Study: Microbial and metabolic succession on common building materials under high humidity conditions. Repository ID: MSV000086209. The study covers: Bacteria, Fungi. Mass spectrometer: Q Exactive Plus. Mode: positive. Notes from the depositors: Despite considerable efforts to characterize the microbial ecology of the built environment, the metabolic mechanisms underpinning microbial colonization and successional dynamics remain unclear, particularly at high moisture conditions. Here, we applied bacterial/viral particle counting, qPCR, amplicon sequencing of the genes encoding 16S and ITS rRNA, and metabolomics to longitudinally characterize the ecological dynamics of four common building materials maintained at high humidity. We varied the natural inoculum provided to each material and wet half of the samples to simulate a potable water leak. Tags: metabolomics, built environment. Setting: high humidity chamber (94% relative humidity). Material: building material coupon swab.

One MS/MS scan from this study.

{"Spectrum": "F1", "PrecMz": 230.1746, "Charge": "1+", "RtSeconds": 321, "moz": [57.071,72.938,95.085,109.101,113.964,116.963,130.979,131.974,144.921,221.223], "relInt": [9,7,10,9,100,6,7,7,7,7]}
Tentative composition C12H24NO3+. Much of the strong signal is not assigned to this ion.
